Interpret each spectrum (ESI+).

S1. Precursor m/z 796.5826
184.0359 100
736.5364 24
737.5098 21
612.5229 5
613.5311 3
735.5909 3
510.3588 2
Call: Likely formula C45H82NO8P ([M+H]+, ion C45H83NO8P+). Likely class: Glycerophospholipids. A better scan would help confirm this. Estimated probability 0.89. It comes off at 19.6 min.
Annotated peaks: 737.5098: C42H74O8P+; 184.0359: C4H11NO5P+

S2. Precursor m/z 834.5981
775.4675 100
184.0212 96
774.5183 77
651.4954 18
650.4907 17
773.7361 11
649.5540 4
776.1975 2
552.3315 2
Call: Best ion formula, uncertain: C48H85NO8P+. A better scan would help confirm this. It comes off at 19.7 min.

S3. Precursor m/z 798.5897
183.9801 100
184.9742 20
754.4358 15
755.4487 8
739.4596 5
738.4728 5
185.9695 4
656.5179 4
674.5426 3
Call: Best ion formula, uncertain: C45H83NO8P+. It comes off at 19.7 min.

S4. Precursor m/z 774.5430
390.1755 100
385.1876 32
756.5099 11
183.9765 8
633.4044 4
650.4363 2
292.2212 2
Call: Ion formula C45H77NO7P+; adduct and structure open. Likely class: Glycerophospholipids. A better scan would help confirm this. Estimated probability 0.96. It comes off at 19.8 min.
Annotated peaks: 756.5099: C45H73O7P+•

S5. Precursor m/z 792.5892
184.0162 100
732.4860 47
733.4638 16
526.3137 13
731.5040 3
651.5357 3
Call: Best ion formula, uncertain: C46H83NO7P+. Likely class: Glycerophospholipids. A better scan would help confirm this. Estimated probability 0.85. It comes off at 19.8 min.
Annotated peaks: 184.0162: C7H7NO3P+

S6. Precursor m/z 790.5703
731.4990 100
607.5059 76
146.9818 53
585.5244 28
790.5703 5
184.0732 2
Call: Likely formula C44H82NO7P ([M+Na]+, ion C44H82NNaO7P+). Likely class: Glycerophospholipids. Estimated probability 0.75. It comes off at 19.9 min.
Annotated peaks: 790.5703: C44H82NNaO7P+ (precursor); 731.4990: C41H73NaO7P+; 585.5244: C39H69O3+; 146.9818: C2H5NaO4P+

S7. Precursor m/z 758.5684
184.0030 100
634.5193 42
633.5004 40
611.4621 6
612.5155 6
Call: Likely formula C42H80NO8P ([M+H]+, ion C42H81NO8P+). Likely class: Glycerophospholipids. Estimated probability 0.71. It comes off at 20.0 min.
Annotated peaks: 633.5004: C39H70O4P+; 611.4621: C32H68O8P+

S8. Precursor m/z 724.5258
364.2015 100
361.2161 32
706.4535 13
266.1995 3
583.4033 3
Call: Best ion formula, uncertain: C41H75NO7P+. Likely class: Glycerophospholipids. A better scan would help confirm this. Estimated probability 0.85. It comes off at 20.1 min.
Annotated peaks: 361.2161: C25H29O2+

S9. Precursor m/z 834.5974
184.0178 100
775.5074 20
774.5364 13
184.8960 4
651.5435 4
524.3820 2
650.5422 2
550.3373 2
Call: Best ion formula, uncertain: C48H85NO8P+. A better scan would help confirm this. Some main peaks are unassigned, so the spectrum may be mixed. It comes off at 20.1 min.

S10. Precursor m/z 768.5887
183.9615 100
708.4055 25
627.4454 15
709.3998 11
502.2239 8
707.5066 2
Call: Best ion formula, uncertain: C44H83NO7P+. Some main peaks are unassigned, so the spectrum may be mixed. It comes off at 20.1 min.

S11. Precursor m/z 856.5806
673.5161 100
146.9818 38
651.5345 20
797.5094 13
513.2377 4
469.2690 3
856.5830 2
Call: A weak lead: PC 40:6, C48H84NO8P, [M+Na]+. Estimated probability 0.61. It comes off at 20.2 min.
Annotated peaks: 856.5830: C48H84NNaO8P+ (precursor); 797.5094: C45H75NaO8P+; 651.5345: C43H71O4+; 513.2377: C27H39NaO6P+; 146.9818: C2H5NaO4P+

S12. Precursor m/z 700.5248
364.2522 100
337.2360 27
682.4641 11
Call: Best ion formula, uncertain: C39H75NO7P+. Likely class: Glycerophospholipids. Estimated probability 0.78. It comes off at 20.4 min.
Annotated peaks: 337.2360: C20H33O4+

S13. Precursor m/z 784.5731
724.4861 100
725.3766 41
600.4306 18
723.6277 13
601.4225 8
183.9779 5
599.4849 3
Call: A weak lead: PC 34:1, C42H82NO8P, [M+Na]+. What was isolated is the M+2 isotope of that ion. Estimated probability 0.57. It comes off at 20.5 min.

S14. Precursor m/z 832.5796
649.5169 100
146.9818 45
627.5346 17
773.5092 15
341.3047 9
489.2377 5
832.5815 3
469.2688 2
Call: A weak lead: PC 38:4, C46H84NO8P, [M+Na]+. Estimated probability 0.50. It comes off at 20.6 min.
Annotated peaks: 832.5815: C46H84NNaO8P+ (precursor); 773.5092: C43H75NaO8P+; 627.5346: C41H71O4+; 489.2377: C25H39NaO6P+; 341.3047: C21H41O3+; 146.9818: C2H5NaO4P+

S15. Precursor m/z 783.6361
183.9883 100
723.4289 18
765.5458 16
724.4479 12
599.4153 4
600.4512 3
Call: Ion formula C45H88N2O6P+; adduct and structure open. A better scan would help confirm this. It comes off at 20.6 min.

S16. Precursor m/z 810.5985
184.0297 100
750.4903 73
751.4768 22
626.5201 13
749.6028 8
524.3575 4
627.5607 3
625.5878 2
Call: Best ion formula, uncertain: C46H85NO8P+. Likely class: Glycerophospholipids. Estimated probability 0.73. It comes off at 20.8 min.

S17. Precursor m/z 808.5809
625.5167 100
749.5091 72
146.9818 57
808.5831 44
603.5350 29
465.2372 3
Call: Best ion formula, uncertain: C44H84NNaO8P+. Likely class: Glycerophospholipids. Estimated probability 0.64. It comes off at 20.8 min.
Annotated peaks: 808.5831: C44H84NNaO8P+ (precursor); 749.5091: C41H75NaO8P+; 603.5350: C39H71O4+; 146.9818: C2H5NaO4P+

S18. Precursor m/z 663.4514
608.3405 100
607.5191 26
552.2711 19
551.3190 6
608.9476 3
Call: Ion formula C42H64O4P+; adduct and structure open. A better scan would help confirm this. Some main peaks are unassigned, so the spectrum may be mixed. It comes off at 21.0 min.

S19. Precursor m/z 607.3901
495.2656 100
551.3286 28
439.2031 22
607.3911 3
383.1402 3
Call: Likely formula C38H55O4P ([M+H]+, ion C38H56O4P+). Likely class: Organic phosphoric acids and derivatives. Estimated probability 0.88. It comes off at 21.1 min.
Ranked candidates for C38H55O4P [M+H]+: CC(C)(C)c1ccc(OP(=O)(Oc2ccc(C(C)(C)C)cc2C(C)(C)C)Oc2ccc(C(C)(C)C)cc2C(C)(C)C)cc1 (in silico), p=16%; (2-tert-butylphenyl) bis(2,4-ditert-butylphenyl) phosphate, CC(C)(C)c1ccc(OP(=O)(Oc2ccccc2C(C)(C)C)Oc2ccc(C(C)(C)C)cc2C(C)(C)C)c(C(C)(C)C)c1, p=4%; other, p=80%
Annotated peaks: 607.3911: C38H56O4P+ (precursor); 551.3286: C34H48O4P+; 495.2656: C30H40O4P+; 439.2031: C26H32O4P+

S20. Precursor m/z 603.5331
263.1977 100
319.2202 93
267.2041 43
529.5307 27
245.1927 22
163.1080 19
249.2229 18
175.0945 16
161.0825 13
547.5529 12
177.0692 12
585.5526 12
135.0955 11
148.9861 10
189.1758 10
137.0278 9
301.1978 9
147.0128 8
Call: Ion formula C39H71O4+; adduct and structure open. A better scan would help confirm this. Some main peaks are unassigned, so the spectrum may be mixed. It comes off at 21.2 min.

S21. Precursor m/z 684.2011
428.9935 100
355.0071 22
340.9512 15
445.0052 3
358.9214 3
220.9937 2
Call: Reads as siloxane background ion. A better scan would help confirm this. Estimated probability 0.93. It comes off at 21.5 min.

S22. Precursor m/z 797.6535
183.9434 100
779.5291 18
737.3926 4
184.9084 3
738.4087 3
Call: Best ion formula, uncertain: C46H90N2O6P+. A better scan would help confirm this. Some main peaks are unassigned, so the spectrum may be mixed. It comes off at 21.5 min.

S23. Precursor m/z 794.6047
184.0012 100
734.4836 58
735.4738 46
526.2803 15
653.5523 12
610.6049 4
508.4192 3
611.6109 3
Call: Best ion formula, uncertain: C46H85NO7P+. A better scan would help confirm this. Some main peaks are unassigned, so the spectrum may be mixed. It comes off at 21.5 min.

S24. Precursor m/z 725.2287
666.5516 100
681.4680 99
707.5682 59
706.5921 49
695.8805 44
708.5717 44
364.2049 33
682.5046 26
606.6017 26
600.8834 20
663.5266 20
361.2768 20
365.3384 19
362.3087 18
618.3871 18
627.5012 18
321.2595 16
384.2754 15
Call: Best ion formula, uncertain: C33H41O18+. A better scan would help confirm this. Some main peaks are unassigned, so the spectrum may be mixed. It comes off at 21.6 min.

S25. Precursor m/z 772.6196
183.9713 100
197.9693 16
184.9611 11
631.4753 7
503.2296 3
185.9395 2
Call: Ion formula C44H87NO7P+; adduct and structure open. A better scan would help confirm this. Some main peaks are unassigned, so the spectrum may be mixed. It comes off at 21.7 min.

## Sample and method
Source: Homo sapiens
Acquired on: LTQ Velos ETD
Material: blood plasma
Method: LC-MS/MS lipidomics positive mode
Clinical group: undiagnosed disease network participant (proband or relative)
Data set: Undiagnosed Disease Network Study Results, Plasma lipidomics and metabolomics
